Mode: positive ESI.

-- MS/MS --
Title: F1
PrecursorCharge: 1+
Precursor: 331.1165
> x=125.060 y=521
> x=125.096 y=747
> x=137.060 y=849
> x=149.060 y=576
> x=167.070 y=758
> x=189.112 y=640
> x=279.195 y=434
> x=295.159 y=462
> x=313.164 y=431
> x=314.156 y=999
Small ions: 125.060 C7H9O2+. RT = 3.3 min

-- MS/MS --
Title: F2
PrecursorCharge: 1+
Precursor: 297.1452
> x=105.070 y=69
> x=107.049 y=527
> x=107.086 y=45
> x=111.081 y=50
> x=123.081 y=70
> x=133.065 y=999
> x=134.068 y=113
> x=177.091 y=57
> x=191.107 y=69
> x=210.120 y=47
Small ions: 111.081 C7H11O+, 107.049 C7H7O+, 105.070 C8H9+. Formula candidates: C14H21N2O5+ (score 0.56, explains 100%); C12H26O6P+ (score 0.42, explains 87%). Top candidate: [M+H]+ of C14H20N2O5. RT = 3.4 min

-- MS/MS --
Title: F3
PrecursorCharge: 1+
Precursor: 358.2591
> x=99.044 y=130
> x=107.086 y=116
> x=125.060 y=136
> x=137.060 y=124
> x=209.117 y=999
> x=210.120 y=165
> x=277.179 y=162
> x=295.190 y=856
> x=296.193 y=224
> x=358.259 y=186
C19H36NO5+; most likely C19H32O5 as [M+NH4]+. No structure assigned. A better scan would help confirm this. (p = 0.71). RT = 3.5 min

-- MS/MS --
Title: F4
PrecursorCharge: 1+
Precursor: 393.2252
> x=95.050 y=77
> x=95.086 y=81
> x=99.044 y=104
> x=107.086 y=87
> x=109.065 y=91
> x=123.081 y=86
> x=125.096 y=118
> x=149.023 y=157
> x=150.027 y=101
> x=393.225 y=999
Best ion formula, uncertain: C22H33O6+. A better scan would help confirm this. (p = 0.77). RT = 3.4 min

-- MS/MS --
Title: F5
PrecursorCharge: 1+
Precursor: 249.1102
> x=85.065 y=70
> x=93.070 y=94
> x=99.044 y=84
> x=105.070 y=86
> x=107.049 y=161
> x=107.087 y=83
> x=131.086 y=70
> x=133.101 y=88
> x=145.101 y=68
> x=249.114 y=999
Small ions: 133.101 C10H13+, 107.049 C7H7O+, 93.070 C7H9+. Formula candidates: C12H16F3O2+ (score 0.08, explains 86%). RT = 3.4 min

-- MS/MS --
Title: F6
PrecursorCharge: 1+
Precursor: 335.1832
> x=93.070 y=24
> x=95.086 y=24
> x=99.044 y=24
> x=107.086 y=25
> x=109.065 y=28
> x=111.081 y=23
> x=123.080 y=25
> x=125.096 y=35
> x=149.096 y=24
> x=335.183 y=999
C17H28NaO5+; most likely C17H28O5 as [M+Na]+. No structure assigned. A better scan would help confirm this. (p = 0.75). RT = 3.5 min

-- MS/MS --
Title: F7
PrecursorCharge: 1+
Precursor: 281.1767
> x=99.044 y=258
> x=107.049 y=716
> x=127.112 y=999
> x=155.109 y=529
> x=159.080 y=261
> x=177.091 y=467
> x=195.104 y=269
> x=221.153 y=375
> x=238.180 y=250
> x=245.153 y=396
Small ions: 127.112 C8H15O+, 107.049 C7H7O+, 99.044 C5H7O2+. RT = 3.4 min

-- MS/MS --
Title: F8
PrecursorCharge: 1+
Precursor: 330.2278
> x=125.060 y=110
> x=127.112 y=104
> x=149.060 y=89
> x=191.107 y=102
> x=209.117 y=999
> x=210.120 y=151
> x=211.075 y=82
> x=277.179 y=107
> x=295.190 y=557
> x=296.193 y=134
Mass differences fit H2O + NH3 to 295.190. C17H32NO5+; most likely C17H28O5 as [M+NH4]+. No structure assigned. Some main peaks are unassigned, so the spectrum may be mixed. RT = 3.5 min

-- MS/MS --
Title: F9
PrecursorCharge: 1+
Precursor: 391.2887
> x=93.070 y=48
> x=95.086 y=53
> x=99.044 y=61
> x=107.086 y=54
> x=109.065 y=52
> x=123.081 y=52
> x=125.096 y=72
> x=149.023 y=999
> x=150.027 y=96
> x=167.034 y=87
Small ions: 107.086 C8H11+, 99.044 C5H7O2+, 95.086 C7H11+. RT = 3.5 min

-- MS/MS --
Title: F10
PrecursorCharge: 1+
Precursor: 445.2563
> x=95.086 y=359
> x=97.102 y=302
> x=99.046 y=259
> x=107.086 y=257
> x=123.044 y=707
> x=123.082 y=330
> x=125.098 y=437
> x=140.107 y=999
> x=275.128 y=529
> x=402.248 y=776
Small ions: 140.107 C8H14NO+, 123.044 C7H7O2+, 95.086 C7H11+. RT = 3.4 min

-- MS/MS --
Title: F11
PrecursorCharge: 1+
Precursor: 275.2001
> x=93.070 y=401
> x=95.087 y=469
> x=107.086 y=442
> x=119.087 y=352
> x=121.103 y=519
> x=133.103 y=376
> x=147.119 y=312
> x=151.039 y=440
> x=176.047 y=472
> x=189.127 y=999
Small ions: 107.086 C8H11+, 93.070 C7H9+. RT = 3.4 min

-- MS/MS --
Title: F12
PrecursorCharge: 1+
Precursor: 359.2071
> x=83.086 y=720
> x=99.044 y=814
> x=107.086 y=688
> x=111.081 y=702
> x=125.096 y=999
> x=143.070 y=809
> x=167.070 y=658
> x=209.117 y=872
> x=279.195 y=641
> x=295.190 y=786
Mass differences fit CH2O2 + H2O to 295.190. Best ion formula, uncertain: C18H31O7+. Another ion of the same compound would help confirm this. (p = 0.59). RT = 3.4 min

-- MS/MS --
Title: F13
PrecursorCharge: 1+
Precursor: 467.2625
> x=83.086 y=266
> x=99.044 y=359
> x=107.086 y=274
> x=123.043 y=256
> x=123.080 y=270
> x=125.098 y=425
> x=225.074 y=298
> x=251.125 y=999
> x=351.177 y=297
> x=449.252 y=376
Mass differences fit H2O to 449.252. Small ions: 107.086 C8H11+, 99.044 C5H7O2+, 83.086 C6H11+. RT = 3.5 min

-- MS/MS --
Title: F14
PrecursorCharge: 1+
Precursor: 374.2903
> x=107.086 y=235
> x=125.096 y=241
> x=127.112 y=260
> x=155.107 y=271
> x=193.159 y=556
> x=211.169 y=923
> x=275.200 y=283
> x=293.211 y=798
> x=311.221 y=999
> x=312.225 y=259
Best ion formula, uncertain: C20H40NO5+. A better scan would help confirm this. (p = 0.89). RT = 3.4 min

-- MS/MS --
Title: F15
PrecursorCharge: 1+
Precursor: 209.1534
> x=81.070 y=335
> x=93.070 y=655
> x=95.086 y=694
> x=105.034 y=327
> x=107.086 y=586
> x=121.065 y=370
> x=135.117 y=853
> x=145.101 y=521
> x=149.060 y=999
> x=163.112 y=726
Mass differences fit C2H6O to 163.112. Ion formula C13H21O2+; adduct and structure open. (p = 1.00). RT = 3.4 min

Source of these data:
Listed for the study as a whole: Homo sapiens, environmental samples
MS platform: Orbitrap (Q-Exactive)
Study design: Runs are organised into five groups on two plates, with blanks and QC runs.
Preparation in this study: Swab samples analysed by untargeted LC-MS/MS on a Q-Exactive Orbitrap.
Sample metadata: material: swab
MassIVE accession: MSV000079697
